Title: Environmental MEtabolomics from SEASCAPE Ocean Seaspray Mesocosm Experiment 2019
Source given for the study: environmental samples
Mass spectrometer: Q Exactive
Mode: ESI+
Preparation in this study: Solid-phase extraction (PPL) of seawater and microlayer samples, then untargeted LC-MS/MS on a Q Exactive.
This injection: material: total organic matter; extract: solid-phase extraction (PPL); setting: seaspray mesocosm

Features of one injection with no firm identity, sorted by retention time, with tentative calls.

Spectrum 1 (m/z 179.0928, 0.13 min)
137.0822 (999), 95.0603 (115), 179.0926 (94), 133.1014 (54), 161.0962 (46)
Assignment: C8H11N4O+; most likely C8H10N4O as [M+H]+. No structure assigned. Estimated probability 0.89.
Peak assignments: m/z 95.0603 C5H7N2+ | m/z 137.0822 C6H9N4+ | m/z 179.0926 C8H11N4O+ precursor

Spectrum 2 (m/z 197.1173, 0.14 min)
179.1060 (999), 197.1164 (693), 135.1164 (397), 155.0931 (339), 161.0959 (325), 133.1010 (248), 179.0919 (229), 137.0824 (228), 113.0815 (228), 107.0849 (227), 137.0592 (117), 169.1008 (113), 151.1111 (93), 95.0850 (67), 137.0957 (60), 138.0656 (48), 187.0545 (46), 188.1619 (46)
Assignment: [M+H]+ of C11H16O3; a weak lead is Loliolide, CC1(C)CC(O)CC2(C)OC(=O)C=C12 or something close to it. Estimated probability 0.53.
Peak assignments: m/z 95.0850 C7H11+ | m/z 107.0849 C8H11+ | m/z 133.1010 C10H13+ | m/z 135.1164 C10H15+ | m/z 137.0592 C8H9O2+ | m/z 137.0957 C9H13O+ | m/z 151.1111 C10H15O+ | m/z 161.0959 C11H13O+ | m/z 179.1060 C11H15O2+ | m/z 197.1164 C11H17O3+ precursor
Chance of each structure for C11H16O3 [M+H]+: 41% Loliolide, CC1(C)CC(O)CC2(C)OC(=O)C=C12 | 59% something else

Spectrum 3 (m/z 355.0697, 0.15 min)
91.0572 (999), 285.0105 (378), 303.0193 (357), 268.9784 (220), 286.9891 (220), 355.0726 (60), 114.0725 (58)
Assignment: Likely siloxane background ion. This scan alone may not settle the call. Estimated probability 0.93.

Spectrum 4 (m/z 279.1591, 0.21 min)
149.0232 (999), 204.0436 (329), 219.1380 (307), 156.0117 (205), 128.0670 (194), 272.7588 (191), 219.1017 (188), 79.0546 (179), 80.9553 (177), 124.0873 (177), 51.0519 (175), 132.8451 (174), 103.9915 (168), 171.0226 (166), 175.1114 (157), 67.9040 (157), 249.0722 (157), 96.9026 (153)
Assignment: C16H23O4+; most likely C16H22O4 as [M+H]+. No structure assigned.

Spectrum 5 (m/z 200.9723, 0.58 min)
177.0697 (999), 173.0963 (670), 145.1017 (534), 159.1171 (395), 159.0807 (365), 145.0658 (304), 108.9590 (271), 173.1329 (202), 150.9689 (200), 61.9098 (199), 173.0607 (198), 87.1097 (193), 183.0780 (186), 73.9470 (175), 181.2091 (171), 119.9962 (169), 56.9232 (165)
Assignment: Likely inorganic or metal-containing ion. This scan alone may not settle the call. Estimated probability 0.50.

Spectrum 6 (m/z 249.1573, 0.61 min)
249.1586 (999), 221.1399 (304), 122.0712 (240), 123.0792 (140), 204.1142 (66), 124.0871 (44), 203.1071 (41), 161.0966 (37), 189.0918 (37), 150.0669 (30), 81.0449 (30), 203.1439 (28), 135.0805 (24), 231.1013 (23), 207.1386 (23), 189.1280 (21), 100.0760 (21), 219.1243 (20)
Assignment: Composition C12H22N2NaO2+; not identified further. Another ion of the same compound would help confirm this.

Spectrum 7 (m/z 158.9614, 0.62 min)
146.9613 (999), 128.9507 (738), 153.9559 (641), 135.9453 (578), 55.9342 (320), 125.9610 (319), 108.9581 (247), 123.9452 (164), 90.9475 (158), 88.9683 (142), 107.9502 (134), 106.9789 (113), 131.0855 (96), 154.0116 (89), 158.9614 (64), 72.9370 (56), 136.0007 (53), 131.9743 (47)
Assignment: Likely inorganic or metal-containing ion. Estimated probability 0.80.

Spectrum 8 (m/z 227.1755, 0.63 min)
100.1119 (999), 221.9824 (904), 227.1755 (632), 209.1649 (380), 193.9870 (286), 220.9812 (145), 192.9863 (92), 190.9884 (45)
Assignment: Tentatively 1,8-diazacyclotetradecane-2,7-dione, O=C1CCCCC(=O)NCCCCCCN1 (C12H22N2O2, [M+H]+). This scan alone may not settle the call. Estimated probability 0.59.
Peak assignments: m/z 100.1119 C6H14N+ | m/z 209.1649 C12H21N2O+ | m/z 227.1755 C12H23N2O2+ precursor
Chance of each structure for C12H22N2O2 [M+H]+: 59% 1,8-diazacyclotetradecane-2,7-dione, O=C1CCCCC(=O)NCCCCCCN1 | 41% something else

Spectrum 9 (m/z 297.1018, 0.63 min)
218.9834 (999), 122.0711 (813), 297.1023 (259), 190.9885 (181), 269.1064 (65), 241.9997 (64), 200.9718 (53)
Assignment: Tentative composition C12H17N4O3S+. This scan alone may not settle the call. Much of the strong signal is not assigned to this ion.

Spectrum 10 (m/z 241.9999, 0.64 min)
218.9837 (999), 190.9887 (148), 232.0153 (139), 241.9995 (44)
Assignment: Likely inorganic or metal-containing ion. Estimated probability 0.80.

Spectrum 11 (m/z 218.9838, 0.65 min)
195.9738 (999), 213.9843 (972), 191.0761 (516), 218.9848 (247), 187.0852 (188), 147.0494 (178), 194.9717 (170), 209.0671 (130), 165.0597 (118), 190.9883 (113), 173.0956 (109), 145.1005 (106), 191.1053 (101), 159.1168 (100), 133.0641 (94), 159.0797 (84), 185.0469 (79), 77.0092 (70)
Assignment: Likely inorganic or metal-containing ion. This scan alone may not settle the call. Estimated probability 0.78.

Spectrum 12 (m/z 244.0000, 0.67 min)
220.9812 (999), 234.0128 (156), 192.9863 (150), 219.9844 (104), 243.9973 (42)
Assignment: Likely inorganic or metal-containing ion. Estimated probability 0.80.

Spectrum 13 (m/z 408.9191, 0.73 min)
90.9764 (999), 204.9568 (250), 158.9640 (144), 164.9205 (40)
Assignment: Likely inorganic or metal-containing ion. Estimated probability 0.80.

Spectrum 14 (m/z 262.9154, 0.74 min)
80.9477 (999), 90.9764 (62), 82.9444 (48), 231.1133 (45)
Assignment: Likely inorganic or metal-containing ion. Estimated probability 0.80.

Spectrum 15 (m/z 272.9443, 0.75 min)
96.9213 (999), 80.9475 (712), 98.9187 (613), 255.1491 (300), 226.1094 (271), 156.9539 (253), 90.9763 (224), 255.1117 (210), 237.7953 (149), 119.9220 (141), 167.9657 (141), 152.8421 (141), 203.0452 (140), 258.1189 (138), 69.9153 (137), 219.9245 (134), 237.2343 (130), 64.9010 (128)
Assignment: Likely inorganic or metal-containing ion. This scan alone may not settle the call. Estimated probability 0.78.

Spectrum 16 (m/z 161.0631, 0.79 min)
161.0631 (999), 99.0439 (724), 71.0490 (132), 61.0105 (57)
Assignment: Tentative composition C7H13O2S+. Estimated probability 0.84.
Peak assignments: m/z 61.0105 C2H5S+ | m/z 71.0490 C4H7O+ | m/z 99.0439 C5H7O2+ | m/z 161.0631 C7H13O2S+ precursor
Chance of each structure for C7H13O2S [M]+: 10% [(E)-4-methoxy-4-oxobut-2-enyl]-dimethylsulfanium, COC(=O)C=CC[S+](C)C | 5% C=C(C[S+](C)C)C(=O)OC (in silico) | 4% CC(=O)C(=O)CC[S+](C)C (in silico) | 81% something else

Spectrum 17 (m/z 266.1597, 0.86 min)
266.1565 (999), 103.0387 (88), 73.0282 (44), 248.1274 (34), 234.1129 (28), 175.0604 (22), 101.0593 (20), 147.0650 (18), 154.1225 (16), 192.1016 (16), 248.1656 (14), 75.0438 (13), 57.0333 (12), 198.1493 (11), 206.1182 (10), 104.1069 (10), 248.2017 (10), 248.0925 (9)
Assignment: Precursor loses C6H10O5 to 104.1069. By mass alone: 147.0650 C6H11O4+, 104.1069 C5H14NO+, 103.0387 C4H7O3+, 101.0593 C5H9O2+, 75.0438 C3H7O2+, 73.0282 C3H5O2+, 57.0333 C3H5O+. No confident formula. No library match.

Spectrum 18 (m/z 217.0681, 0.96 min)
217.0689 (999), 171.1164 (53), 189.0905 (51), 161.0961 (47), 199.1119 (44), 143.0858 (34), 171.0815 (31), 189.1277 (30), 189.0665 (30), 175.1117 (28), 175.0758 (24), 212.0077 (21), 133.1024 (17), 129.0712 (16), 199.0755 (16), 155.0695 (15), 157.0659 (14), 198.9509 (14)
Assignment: By mass alone: 143.0858 C11H11+. No confident formula. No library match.

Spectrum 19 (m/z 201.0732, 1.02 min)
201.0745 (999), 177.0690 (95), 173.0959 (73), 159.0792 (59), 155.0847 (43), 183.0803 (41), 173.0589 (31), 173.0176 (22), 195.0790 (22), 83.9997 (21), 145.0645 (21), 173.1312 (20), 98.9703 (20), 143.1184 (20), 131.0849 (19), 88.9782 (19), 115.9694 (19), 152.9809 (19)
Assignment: No confident formula. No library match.

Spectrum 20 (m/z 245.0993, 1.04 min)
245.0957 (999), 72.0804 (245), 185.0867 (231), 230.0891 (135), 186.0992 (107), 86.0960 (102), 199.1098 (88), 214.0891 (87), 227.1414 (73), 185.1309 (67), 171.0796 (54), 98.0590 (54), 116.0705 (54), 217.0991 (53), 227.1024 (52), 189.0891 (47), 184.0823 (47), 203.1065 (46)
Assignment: By mass alone: 116.0705 C5H10NO2+, 86.0960 C5H12N+, 72.0804 C4H10N+. Often a marker: 86.0960 (leucine or isoleucine immonium); isomers are possible. No confident formula. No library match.

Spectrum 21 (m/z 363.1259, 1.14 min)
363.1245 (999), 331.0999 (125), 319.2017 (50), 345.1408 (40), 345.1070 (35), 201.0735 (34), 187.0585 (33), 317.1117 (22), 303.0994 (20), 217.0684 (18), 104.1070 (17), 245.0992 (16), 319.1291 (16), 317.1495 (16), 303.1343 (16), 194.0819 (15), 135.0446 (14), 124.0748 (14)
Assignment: Tentative composition C13H24NaO10+.

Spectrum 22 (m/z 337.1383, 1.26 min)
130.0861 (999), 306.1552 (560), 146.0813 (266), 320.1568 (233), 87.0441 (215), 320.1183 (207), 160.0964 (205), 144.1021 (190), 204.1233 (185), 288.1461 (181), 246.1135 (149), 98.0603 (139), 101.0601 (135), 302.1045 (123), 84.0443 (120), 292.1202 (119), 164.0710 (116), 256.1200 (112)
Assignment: Tentative composition C16H21N2O6+. Estimated probability 0.61.
Peak assignments: m/z 84.0443 C4H6NO+ | m/z 87.0441 C4H7O2+ | m/z 98.0603 C5H8NO+ | m/z 101.0601 C5H9O2+ | m/z 130.0861 C6H12NO2+ | m/z 144.1021 C7H14NO2+ | m/z 146.0813 C6H12NO3+ | m/z 160.0964 C7H14NO3+ | m/z 164.0710 C9H10NO2+ | m/z 256.1200 C15H16N2O2+•

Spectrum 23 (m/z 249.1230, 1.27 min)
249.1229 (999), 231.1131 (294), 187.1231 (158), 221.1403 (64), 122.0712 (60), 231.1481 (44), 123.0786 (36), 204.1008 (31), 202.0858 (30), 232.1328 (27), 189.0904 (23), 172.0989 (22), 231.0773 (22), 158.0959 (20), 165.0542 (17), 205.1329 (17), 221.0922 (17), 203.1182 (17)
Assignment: C13H17N2O3+; most likely C13H16N2O3 as [M+H]+. No structure assigned. Estimated probability 0.82.
Peak assignments: m/z 158.0959 C11H12N+ | m/z 165.0542 C9H9O3+ | m/z 187.1231 C12H15N2+ | m/z 189.0904 C12H13O2+ | m/z 202.0858 C12H12NO2+ | m/z 203.1182 C12H15N2O+ | m/z 204.1008 C12H14NO2+ | m/z 205.1329 C12H17N2O+ | m/z 221.0922 C11H13N2O3+ | m/z 231.1131 C13H15N2O2+ | m/z 249.1229 C13H17N2O3+ precursor

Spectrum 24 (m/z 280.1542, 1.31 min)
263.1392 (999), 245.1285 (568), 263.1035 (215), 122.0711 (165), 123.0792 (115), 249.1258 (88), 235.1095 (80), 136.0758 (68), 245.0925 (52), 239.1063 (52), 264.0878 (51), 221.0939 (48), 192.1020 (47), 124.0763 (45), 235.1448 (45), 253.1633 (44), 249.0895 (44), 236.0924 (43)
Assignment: Tentative composition C15H22NO4+. This scan alone may not settle the call. Much of the strong signal is not assigned to this ion.

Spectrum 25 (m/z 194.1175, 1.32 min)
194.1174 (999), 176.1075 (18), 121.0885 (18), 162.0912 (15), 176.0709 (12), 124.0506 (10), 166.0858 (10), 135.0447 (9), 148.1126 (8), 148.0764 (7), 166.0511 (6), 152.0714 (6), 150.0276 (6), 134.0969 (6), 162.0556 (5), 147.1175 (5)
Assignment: C11H16NO2+; most likely C11H15NO2 as [M+H]+. No structure assigned. Estimated probability 0.86.
Peak assignments: m/z 121.0885 C8H11N+• | m/z 134.0969 C9H12N+ | m/z 135.0447 C8H7O2+ | m/z 148.0764 C9H10NO+ | m/z 148.1126 C10H14N+ | m/z 152.0714 C8H10NO2+ | m/z 162.0912 C10H12NO+ | m/z 166.0858 C9H12NO2+ | m/z 176.1075 C11H14NO+ | m/z 194.1174 C11H16NO2+ precursor
